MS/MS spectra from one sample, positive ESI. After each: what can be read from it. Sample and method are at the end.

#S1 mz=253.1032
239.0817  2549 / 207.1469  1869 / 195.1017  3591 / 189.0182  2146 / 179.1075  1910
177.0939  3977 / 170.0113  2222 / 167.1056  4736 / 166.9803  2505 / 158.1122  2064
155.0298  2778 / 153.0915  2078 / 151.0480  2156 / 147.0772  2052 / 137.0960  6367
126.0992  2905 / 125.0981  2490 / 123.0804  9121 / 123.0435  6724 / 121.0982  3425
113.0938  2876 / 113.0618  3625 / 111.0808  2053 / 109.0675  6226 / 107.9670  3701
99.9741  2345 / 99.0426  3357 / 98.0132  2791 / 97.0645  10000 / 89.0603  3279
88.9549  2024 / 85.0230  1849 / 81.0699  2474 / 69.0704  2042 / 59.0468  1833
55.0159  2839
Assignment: Low-mass fragments fit 111.0808 C7H11O+, 89.0603 C4H9O2+, 81.0699 C6H9+, 69.0704 C5H9+. Commonly read as 89.0603 (polyethylene glycol unit), though other structures fit. tR 563 s.

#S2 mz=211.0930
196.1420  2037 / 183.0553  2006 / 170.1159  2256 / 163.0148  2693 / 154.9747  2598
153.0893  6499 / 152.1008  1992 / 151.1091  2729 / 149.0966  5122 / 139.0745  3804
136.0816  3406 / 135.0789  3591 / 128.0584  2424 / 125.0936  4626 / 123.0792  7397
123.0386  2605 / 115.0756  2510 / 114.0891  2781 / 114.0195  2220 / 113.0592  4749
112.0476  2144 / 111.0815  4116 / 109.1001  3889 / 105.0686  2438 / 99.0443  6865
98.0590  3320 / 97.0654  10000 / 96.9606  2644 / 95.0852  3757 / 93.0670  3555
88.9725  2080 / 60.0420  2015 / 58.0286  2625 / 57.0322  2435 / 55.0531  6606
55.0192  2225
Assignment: Low-mass fragments fit 115.0756 C6H11O2+, 99.0443 C5H7O2+, 97.0654 C6H9O+, 95.0852 C7H11+, 58.0286 C2H4NO+. tR 566 s.

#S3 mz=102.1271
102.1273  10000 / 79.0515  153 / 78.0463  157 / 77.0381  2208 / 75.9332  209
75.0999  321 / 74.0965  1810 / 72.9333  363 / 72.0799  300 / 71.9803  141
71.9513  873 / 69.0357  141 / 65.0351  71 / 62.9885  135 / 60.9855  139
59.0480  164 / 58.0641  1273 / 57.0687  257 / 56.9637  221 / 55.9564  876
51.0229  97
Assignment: Ion C6H16N+, likely [M+H]+ of C6H15N; structure open. tR 567 s.

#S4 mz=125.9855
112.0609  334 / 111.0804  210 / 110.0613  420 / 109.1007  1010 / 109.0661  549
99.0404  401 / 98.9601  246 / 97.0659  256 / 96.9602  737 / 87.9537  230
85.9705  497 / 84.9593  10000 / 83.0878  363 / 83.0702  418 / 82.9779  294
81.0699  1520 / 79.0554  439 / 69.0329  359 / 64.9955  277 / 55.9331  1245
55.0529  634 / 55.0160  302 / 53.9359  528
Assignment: No annotation. tR 568 s.

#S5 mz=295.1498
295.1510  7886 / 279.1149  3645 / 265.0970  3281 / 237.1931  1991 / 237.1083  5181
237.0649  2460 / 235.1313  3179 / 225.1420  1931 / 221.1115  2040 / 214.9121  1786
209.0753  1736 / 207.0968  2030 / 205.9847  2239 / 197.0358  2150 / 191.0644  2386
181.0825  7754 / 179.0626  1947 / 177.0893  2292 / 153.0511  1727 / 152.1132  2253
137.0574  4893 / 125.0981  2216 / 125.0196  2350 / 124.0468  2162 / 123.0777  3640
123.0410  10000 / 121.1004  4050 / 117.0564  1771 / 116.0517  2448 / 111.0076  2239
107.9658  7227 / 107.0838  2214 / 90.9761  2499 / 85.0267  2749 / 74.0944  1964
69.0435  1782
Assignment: Low-mass fragments fit 121.1004 C9H13+. tR 570 s.

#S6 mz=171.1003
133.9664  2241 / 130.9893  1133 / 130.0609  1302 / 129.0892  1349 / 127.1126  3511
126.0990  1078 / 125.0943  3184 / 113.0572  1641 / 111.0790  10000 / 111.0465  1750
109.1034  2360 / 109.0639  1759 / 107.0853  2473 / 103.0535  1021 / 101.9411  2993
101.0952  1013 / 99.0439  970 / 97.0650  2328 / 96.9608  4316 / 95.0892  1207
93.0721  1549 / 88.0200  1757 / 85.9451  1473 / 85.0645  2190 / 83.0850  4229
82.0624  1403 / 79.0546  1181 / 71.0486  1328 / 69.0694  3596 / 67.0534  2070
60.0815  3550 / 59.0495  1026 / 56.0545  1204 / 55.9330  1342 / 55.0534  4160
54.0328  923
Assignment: Mass differences fit C2H2O to 129.0892, CH2O2 to 125.0943, C2H4O2 to 111.0790. Low-mass fragments fit 107.0853 C8H11+, 97.0650 C6H9O+, 83.0850 C6H11+, 79.0546 C6H7+, 69.0694 C5H9+, 67.0534 C5H7+, 60.0815 C3H10N+, 59.0495 C3H7O+, 55.0534 C4H7+. tR 571 s.

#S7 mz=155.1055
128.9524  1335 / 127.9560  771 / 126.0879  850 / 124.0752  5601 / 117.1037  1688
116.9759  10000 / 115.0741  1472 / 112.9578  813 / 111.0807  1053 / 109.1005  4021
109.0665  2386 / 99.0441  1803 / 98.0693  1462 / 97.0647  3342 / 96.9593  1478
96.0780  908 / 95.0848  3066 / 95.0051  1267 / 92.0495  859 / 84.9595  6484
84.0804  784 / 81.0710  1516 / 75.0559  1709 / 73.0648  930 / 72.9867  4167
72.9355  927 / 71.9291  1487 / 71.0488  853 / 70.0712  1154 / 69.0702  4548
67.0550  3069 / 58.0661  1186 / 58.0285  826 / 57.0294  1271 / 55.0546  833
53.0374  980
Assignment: Mass differences fit CH2O2 to 109.1005, C2H4O2 to 95.0848. Low-mass fragments fit 111.0807 C7H11O+, 109.1005 C8H13+, 95.0848 C7H11+, 84.0804 C5H10N+, 69.0702 C5H9+, 67.0550 C5H7+, 55.0546 C4H7+. tR 574 s.

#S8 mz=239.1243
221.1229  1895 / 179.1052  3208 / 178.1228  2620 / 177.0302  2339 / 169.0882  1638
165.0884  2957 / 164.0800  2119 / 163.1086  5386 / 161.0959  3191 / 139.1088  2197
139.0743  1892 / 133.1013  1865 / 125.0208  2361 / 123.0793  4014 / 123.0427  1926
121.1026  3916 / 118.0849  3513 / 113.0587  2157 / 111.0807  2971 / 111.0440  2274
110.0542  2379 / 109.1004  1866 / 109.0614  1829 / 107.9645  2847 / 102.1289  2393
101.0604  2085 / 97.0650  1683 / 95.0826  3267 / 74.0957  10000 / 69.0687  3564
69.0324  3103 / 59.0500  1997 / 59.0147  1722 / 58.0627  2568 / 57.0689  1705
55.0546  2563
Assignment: Tentative composition C11H20NaO4+. The call may need more than this one scan. tR 577 s.
Assigned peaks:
- m/z 165.0884 C8H14NaO2+ (C3H6O2 lost)
- m/z 163.1086 C9H16NaO+ (C2H4O3 lost)
- m/z 161.0959 C11H13O+ (H7NaO3 lost)
- m/z 139.1088 C7H16NaO+
- m/z 139.0743 C8H11O2+
- m/z 133.1013 C10H13+
- m/z 125.0208 C4H6NaO3+
- m/z 123.0793 C8H11O+
- m/z 113.0587 C6H9O2+
- m/z 111.0807 C7H11O+
- m/z 111.0440 C6H7O2+
- m/z 109.1004 C8H13+
- m/z 109.0614 C5H10NaO+
- m/z 101.0604 C5H9O2+
- m/z 97.0650 C6H9O+
- m/z 69.0324 C4H5O+
- m/z 59.0500 C3H7O+
- m/z 57.0689 C4H9+
- m/z 55.0546 C4H7+

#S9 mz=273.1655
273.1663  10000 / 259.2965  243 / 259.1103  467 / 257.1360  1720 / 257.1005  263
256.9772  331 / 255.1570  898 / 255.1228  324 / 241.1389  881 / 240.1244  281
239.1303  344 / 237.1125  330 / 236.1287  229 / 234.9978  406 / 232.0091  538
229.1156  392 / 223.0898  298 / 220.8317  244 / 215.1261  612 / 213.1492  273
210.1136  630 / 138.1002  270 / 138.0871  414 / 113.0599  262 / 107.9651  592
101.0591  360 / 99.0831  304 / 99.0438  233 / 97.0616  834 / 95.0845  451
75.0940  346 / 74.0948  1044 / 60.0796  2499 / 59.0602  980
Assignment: Mass differences fit CH4O to 241.1389. Low-mass fragments fit 59.0602 C2H7N2+. tR 584 s.

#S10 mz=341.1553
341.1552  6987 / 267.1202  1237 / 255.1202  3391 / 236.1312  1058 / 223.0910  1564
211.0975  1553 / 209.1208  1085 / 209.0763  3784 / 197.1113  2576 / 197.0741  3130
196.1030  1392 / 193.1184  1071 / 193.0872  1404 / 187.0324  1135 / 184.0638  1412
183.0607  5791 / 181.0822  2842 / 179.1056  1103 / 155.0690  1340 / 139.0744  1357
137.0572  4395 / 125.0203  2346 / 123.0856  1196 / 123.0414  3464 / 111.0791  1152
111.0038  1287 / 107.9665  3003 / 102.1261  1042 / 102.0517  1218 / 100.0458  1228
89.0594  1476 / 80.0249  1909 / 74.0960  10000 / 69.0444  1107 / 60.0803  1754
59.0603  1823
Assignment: Low-mass fragments fit 89.0594 C4H9O2+, 74.0960 C4H12N+, 69.0444 C3H5N2+, 60.0803 C3H10N+, 59.0603 C2H7N2+. tR 586 s.

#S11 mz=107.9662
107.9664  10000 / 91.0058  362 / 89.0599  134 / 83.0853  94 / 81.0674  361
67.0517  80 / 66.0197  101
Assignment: No annotation. tR 600 s.

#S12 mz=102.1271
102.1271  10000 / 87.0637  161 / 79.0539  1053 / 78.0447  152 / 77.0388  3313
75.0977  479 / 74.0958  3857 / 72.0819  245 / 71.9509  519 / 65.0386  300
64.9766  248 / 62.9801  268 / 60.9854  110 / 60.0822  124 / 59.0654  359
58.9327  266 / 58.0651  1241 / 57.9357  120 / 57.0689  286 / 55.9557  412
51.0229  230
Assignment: Ion C6H16N+, likely [M+H]+ of C6H15N; structure open. tR 600 s.

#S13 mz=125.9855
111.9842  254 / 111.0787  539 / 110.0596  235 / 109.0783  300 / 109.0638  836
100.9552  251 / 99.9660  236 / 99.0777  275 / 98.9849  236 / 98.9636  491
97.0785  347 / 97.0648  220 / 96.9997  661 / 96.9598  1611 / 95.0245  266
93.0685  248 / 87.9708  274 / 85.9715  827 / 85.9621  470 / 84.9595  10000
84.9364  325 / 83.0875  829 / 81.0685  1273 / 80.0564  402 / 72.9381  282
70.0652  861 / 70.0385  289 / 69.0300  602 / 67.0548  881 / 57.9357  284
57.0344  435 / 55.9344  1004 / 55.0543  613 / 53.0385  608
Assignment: No annotation. tR 602 s.

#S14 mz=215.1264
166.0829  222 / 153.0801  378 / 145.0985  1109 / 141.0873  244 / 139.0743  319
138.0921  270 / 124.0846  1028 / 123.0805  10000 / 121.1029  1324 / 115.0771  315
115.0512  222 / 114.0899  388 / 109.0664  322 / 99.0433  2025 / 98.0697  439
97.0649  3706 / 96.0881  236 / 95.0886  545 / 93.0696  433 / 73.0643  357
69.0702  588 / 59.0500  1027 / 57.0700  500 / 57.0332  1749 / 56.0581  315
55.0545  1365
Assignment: Tentative formulas, best first: C9H20NaO4+ (71% of fragment height). Top candidate: [M+Na]+ of C9H20O4. Under C9H20NaO4+: peaks explained: 123.0805 C8H11O+, 99.0433 C5H7O2+, 97.0649 C6H9O+, 93.0696 C7H9+, 69.0702 C5H9+, 59.0500 C3H7O+, 57.0700 C4H9+, 57.0332 C3H5O+, 55.0545 C4H7+. tR 606 s.

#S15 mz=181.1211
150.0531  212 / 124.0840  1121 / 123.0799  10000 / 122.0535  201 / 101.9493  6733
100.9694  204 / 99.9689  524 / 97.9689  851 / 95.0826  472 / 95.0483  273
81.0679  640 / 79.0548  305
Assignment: Tentative composition C9H18NaO2+. tR 606 s.

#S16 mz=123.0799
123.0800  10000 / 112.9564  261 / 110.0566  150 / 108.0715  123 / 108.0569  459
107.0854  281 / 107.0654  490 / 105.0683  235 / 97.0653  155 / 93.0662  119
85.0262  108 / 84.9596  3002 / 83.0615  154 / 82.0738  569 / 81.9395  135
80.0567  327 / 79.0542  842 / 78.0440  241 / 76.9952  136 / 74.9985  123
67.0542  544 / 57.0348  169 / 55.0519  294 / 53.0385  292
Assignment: The ion is C8H11O+. A better scan would help confirm this. tR 606 s.

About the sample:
Organism listed for the study: Homo sapiens
Acquired on: 6545 Q-TOF LC/MS
Data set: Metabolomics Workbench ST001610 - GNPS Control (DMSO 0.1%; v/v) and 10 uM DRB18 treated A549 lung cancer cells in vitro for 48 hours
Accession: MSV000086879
